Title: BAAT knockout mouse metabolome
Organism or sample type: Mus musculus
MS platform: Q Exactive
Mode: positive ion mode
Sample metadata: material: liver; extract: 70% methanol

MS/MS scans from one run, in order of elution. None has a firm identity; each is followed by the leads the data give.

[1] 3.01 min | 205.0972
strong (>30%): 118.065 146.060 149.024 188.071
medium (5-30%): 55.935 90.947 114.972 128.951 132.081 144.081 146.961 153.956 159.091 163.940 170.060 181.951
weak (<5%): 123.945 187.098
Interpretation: Tentatively Tryptophan, NC(Cc1c[nH]c2ccccc12)C(=O)O or a related isomer (C11H12N2O2, [M+H]+). This scan alone may not settle the call.
Peaks: 188.071 C11H10NO2+ (loss of NH3); 170.060 C11H8NO+ (loss of H2O + NH3); 159.091 C10H11N2+ (loss of CH2O2); 146.060 C9H8NO+ (loss of C2H5NO); 144.081 C10H10N+ (loss of CH3NO2); 132.081 C9H10N+ (loss of C2H3NO2); 118.065 C8H8N+ (loss of C3H5NO2)
Structure candidates for C11H12N2O2 [M+H]+, most likely first: Tryptophan, NC(Cc1c[nH]c2ccccc12)C(=O)O (47%); other (53%)

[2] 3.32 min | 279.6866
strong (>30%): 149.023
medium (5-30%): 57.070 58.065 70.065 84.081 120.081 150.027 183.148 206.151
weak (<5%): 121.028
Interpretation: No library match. Formula: undetermined. Small ions: 70.065 C4H8N+, 58.065 C3H8N+, 57.070 C4H9+.

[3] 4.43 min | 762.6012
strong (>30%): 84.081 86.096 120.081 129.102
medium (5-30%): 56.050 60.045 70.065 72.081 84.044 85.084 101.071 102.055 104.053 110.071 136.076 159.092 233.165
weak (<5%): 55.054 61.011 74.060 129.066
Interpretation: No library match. Formula: undetermined. Small ions: 159.092 C10H11N2+, 110.071 C5H8N3+, 102.055 C4H8NO2+, 101.071 C4H9N2O+, 86.096 C5H12N+, 84.081 C5H10N+, 84.044 C4H6NO+, 72.081 C4H10N+, 70.065 C4H8N+, 60.045 C2H6NO+, 56.050 C3H6N+.

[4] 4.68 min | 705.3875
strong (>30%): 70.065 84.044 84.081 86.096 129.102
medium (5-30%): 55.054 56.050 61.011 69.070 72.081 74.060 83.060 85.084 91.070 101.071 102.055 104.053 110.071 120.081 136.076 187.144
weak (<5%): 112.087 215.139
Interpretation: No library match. Formula: undetermined. Small ions: 110.071 C5H8N3+, 102.055 C4H8NO2+, 101.071 C4H9N2O+, 86.096 C5H12N+, 84.081 C5H10N+, 84.044 C4H6NO+, 83.060 C4H7N2+, 74.060 C3H8NO+, 72.081 C4H10N+, 70.065 C4H8N+, 69.070 C5H9+, 56.050 C3H6N+, 55.054 C4H7+.

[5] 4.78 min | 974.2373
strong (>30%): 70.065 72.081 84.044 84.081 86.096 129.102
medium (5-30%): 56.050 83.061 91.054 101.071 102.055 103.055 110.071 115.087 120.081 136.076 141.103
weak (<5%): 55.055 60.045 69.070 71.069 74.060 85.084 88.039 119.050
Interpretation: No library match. Formula: undetermined. Small ions: 110.071 C5H8N3+, 103.055 C8H7+, 102.055 C4H8NO2+, 101.071 C4H9N2O+, 91.054 C7H7+, 86.096 C5H12N+, 84.081 C5H10N+, 84.044 C4H6NO+, 83.061 C4H7N2+, 72.081 C4H10N+, 70.065 C4H8N+, 56.050 C3H6N+.

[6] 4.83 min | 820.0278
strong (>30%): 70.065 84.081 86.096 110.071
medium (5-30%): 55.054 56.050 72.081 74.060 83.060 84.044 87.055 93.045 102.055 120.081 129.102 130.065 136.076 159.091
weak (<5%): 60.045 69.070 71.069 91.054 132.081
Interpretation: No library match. Formula: undetermined. Small ions: 159.091 C10H11N2+, 130.065 C9H8N+, 110.071 C5H8N3+, 102.055 C4H8NO2+, 93.045 C5H5N2+, 87.055 C3H7N2O+, 86.096 C5H12N+, 84.081 C5H10N+, 84.044 C4H6NO+, 83.060 C4H7N2+, 74.060 C3H8NO+, 72.081 C4H10N+, 70.065 C4H8N+, 56.050 C3H6N+, 55.054 C4H7+.

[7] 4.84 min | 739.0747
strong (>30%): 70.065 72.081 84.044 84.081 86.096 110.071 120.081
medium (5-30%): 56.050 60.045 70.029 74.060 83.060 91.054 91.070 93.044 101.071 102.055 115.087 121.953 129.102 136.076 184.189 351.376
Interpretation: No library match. Formula: undetermined. Small ions: 115.087 C5H11N2O+, 110.071 C5H8N3+, 102.055 C4H8NO2+, 101.071 C4H9N2O+, 93.044 C5H5N2+, 91.054 C7H7+, 86.096 C5H12N+, 84.081 C5H10N+, 84.044 C4H6NO+, 83.060 C4H7N2+, 74.060 C3H8NO+, 72.081 C4H10N+, 70.065 C4H8N+, 70.029 C3H4NO+, 60.045 C2H6NO+, 56.050 C3H6N+.

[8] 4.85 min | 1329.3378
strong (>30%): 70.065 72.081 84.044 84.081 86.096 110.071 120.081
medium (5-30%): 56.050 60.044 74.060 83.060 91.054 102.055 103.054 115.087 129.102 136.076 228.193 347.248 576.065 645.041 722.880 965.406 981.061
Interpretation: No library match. Formula: undetermined. Small ions: 115.087 C5H11N2O+, 110.071 C5H8N3+, 103.054 C8H7+, 102.055 C4H8NO2+, 91.054 C7H7+, 86.096 C5H12N+, 84.081 C5H10N+, 84.044 C4H6NO+, 83.060 C4H7N2+, 74.060 C3H8NO+, 72.081 C4H10N+, 70.065 C4H8N+, 60.044 C2H6NO+, 56.050 C3H6N+.

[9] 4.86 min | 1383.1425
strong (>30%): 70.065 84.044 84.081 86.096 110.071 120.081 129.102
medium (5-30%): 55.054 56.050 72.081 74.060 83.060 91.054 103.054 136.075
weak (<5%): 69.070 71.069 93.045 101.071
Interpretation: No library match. Formula: undetermined. Small ions: 110.071 C5H8N3+, 103.054 C8H7+, 91.054 C7H7+, 86.096 C5H12N+, 84.081 C5H10N+, 84.044 C4H6NO+, 83.060 C4H7N2+, 74.060 C3H8NO+, 72.081 C4H10N+, 70.065 C4H8N+, 56.050 C3H6N+, 55.054 C4H7+.

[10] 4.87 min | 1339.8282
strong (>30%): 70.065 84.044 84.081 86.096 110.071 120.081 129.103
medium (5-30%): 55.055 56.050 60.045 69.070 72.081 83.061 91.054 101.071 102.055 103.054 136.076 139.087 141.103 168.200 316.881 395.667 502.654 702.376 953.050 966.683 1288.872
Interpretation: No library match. Formula: undetermined. Small ions: 110.071 C5H8N3+, 103.054 C8H7+, 102.055 C4H8NO2+, 101.071 C4H9N2O+, 91.054 C7H7+, 86.096 C5H12N+, 84.081 C5H10N+, 84.044 C4H6NO+, 83.061 C4H7N2+, 72.081 C4H10N+, 70.065 C4H8N+, 69.070 C5H9+, 60.045 C2H6NO+, 56.050 C3H6N+, 55.055 C4H7+.

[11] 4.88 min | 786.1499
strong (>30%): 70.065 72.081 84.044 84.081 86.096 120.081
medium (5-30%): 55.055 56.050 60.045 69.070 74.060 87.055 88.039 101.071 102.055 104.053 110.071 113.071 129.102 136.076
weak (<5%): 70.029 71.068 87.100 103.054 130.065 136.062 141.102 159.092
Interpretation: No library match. Formula: undetermined. Small ions: 113.071 C5H9N2O+, 110.071 C5H8N3+, 102.055 C4H8NO2+, 101.071 C4H9N2O+, 88.039 C3H6NO2+, 87.055 C3H7N2O+, 86.096 C5H12N+, 84.081 C5H10N+, 84.044 C4H6NO+, 74.060 C3H8NO+, 72.081 C4H10N+, 70.065 C4H8N+, 69.070 C5H9+, 60.045 C2H6NO+, 56.050 C3H6N+, 55.055 C4H7+.

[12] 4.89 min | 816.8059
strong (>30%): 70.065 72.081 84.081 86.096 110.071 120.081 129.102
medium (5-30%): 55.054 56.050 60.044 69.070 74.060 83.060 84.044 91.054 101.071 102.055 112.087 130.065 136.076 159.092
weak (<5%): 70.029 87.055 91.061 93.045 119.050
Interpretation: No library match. Formula: undetermined. Small ions: 159.092 C10H11N2+, 130.065 C9H8N+, 112.087 C5H10N3+, 110.071 C5H8N3+, 102.055 C4H8NO2+, 101.071 C4H9N2O+, 91.054 C7H7+, 86.096 C5H12N+, 84.081 C5H10N+, 84.044 C4H6NO+, 83.060 C4H7N2+, 74.060 C3H8NO+, 72.081 C4H10N+, 70.065 C4H8N+, 69.070 C5H9+, 60.044 C2H6NO+, 56.050 C3H6N+, 55.054 C4H7+.

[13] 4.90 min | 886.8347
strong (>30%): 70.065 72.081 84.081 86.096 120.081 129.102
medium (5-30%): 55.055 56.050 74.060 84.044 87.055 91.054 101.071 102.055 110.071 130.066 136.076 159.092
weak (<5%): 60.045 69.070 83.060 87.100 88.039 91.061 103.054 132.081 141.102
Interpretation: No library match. Formula: undetermined. Small ions: 159.092 C10H11N2+, 110.071 C5H8N3+, 102.055 C4H8NO2+, 101.071 C4H9N2O+, 91.054 C7H7+, 87.055 C3H7N2O+, 86.096 C5H12N+, 84.081 C5H10N+, 84.044 C4H6NO+, 74.060 C3H8NO+, 72.081 C4H10N+, 70.065 C4H8N+, 56.050 C3H6N+, 55.055 C4H7+.

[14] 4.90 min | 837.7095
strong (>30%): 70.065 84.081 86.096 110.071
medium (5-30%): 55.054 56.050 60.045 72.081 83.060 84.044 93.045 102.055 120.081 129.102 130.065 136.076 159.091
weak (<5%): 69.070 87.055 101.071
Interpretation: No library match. Formula: undetermined. Small ions: 159.091 C10H11N2+, 130.065 C9H8N+, 110.071 C5H8N3+, 102.055 C4H8NO2+, 93.045 C5H5N2+, 86.096 C5H12N+, 84.081 C5H10N+, 84.044 C4H6NO+, 83.060 C4H7N2+, 72.081 C4H10N+, 70.065 C4H8N+, 60.045 C2H6NO+, 56.050 C3H6N+, 55.054 C4H7+.

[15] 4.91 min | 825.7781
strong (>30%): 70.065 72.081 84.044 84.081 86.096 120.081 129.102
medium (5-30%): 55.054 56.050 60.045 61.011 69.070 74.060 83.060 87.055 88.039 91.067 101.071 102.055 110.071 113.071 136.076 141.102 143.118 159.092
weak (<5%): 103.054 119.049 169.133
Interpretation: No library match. Formula: undetermined. Small ions: 159.092 C10H11N2+, 143.118 C7H15N2O+, 141.102 C7H13N2O+, 113.071 C5H9N2O+, 110.071 C5H8N3+, 102.055 C4H8NO2+, 101.071 C4H9N2O+, 88.039 C3H6NO2+, 87.055 C3H7N2O+, 86.096 C5H12N+, 84.081 C5H10N+, 84.044 C4H6NO+, 83.060 C4H7N2+, 74.060 C3H8NO+, 72.081 C4H10N+, 70.065 C4H8N+, 69.070 C5H9+, 60.045 C2H6NO+, 56.050 C3H6N+, 55.054 C4H7+.

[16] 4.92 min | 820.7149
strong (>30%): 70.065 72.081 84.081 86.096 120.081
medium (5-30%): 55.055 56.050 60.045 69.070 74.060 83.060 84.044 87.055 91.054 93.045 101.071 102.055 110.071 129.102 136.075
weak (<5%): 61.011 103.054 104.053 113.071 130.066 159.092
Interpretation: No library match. Formula: undetermined. Small ions: 110.071 C5H8N3+, 102.055 C4H8NO2+, 101.071 C4H9N2O+, 93.045 C5H5N2+, 91.054 C7H7+, 87.055 C3H7N2O+, 86.096 C5H12N+, 84.081 C5H10N+, 84.044 C4H6NO+, 83.060 C4H7N2+, 74.060 C3H8NO+, 72.081 C4H10N+, 70.065 C4H8N+, 69.070 C5H9+, 60.045 C2H6NO+, 56.050 C3H6N+, 55.055 C4H7+.

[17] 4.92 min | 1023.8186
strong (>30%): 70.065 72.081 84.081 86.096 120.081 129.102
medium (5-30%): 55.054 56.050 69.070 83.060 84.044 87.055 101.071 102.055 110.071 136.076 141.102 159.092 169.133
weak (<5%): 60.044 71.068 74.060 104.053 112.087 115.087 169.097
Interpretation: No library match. Formula: undetermined. Small ions: 169.133 C9H17N2O+, 159.092 C10H11N2+, 141.102 C7H13N2O+, 110.071 C5H8N3+, 102.055 C4H8NO2+, 101.071 C4H9N2O+, 87.055 C3H7N2O+, 86.096 C5H12N+, 84.081 C5H10N+, 84.044 C4H6NO+, 83.060 C4H7N2+, 72.081 C4H10N+, 70.065 C4H8N+, 69.070 C5H9+, 56.050 C3H6N+, 55.054 C4H7+.

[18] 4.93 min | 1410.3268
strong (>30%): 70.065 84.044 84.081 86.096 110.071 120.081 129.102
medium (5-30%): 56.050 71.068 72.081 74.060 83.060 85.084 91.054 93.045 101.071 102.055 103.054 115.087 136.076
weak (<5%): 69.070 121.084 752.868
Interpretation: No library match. Formula: undetermined. Small ions: 115.087 C5H11N2O+, 110.071 C5H8N3+, 103.054 C8H7+, 102.055 C4H8NO2+, 101.071 C4H9N2O+, 93.045 C5H5N2+, 91.054 C7H7+, 86.096 C5H12N+, 84.081 C5H10N+, 84.044 C4H6NO+, 83.060 C4H7N2+, 74.060 C3H8NO+, 72.081 C4H10N+, 70.065 C4H8N+, 56.050 C3H6N+.

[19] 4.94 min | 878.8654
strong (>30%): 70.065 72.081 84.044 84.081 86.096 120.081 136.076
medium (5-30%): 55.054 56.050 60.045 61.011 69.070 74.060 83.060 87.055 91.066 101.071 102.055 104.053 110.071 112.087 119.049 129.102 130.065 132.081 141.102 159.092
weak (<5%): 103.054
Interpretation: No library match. Formula: undetermined. Small ions: 159.092 C10H11N2+, 141.102 C7H13N2O+, 132.081 C9H10N+, 130.065 C9H8N+, 112.087 C5H10N3+, 110.071 C5H8N3+, 102.055 C4H8NO2+, 101.071 C4H9N2O+, 87.055 C3H7N2O+, 86.096 C5H12N+, 84.081 C5H10N+, 84.044 C4H6NO+, 83.060 C4H7N2+, 74.060 C3H8NO+, 72.081 C4H10N+, 70.065 C4H8N+, 69.070 C5H9+, 60.045 C2H6NO+, 56.050 C3H6N+, 55.054 C4H7+.
